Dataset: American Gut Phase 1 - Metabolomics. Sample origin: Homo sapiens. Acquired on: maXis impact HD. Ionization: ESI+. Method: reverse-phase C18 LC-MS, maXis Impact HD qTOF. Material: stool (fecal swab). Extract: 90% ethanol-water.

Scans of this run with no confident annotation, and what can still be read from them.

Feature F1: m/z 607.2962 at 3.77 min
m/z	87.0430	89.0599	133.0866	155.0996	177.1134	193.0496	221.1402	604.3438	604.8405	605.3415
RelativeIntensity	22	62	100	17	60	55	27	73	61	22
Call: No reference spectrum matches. No formula scored well. Fragments with one fitting formula: 89.0599 C4H9O2+, 87.0430 C4H7O2+. Often a marker: 89.0599 (polyethylene glycol unit); isomers are possible.

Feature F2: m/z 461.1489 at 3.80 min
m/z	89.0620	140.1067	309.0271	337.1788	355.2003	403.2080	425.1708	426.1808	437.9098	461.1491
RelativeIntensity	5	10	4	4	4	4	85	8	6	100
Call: Ion C18H31ClN2NaO6S+, likely [M+Na]+ of C18H31ClN2O6S; structure open. Class: Carboxylic acids and derivatives. This scan alone may not settle the call.
Fragment ions: 461.1491: C18H31ClN2NaO6S+ precursor; 425.1708: C18H30N2NaO6S+ loss of HCl; 309.0271: C8H15ClN2NaO5S+ loss of C10H16O; 140.1067: C8H14NO+

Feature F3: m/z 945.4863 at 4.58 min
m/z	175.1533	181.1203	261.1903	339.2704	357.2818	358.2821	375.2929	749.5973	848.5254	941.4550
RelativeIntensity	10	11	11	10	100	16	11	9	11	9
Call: Tentative composition C48H74NaO17+. Another ion of the same compound would help confirm this.

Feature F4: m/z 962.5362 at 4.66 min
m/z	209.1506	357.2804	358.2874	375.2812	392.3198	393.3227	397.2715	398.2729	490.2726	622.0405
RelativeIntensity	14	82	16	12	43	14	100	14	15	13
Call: Tentative composition C48H84NO14S2+. Another ion of the same compound would help confirm this.
Fragment ions: 490.2726: C34H36NO2+; 397.2715: C26H37O3+; 392.3198: C21H46NO3S+; 357.2804: C21H41O2S+

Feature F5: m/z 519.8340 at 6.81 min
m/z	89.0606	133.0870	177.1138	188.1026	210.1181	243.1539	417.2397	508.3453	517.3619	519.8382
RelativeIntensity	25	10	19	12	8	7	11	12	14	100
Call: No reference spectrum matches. No formula scored well.

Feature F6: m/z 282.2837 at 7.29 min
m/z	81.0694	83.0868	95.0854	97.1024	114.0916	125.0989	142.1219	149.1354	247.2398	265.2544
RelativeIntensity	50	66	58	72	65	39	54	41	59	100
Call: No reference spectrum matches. No formula scored well. Fragments with one fitting formula: 81.0694 C6H9+.

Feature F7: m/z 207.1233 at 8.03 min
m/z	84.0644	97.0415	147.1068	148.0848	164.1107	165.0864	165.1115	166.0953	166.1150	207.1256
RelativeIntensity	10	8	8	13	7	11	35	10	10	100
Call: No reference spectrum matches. No formula scored well. Precursor loses C2H2O to 165.1115.

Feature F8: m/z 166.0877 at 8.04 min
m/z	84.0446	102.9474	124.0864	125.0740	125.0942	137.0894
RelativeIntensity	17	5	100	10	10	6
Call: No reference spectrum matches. No formula scored well. Fragments with one fitting formula: 84.0446 C4H6NO+. Often a marker: 84.0446 (glutamate or glutamine fragment); isomers are possible.

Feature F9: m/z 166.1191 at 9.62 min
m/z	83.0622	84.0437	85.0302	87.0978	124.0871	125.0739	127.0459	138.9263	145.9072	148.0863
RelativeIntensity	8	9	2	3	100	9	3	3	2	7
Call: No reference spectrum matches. No formula scored well.
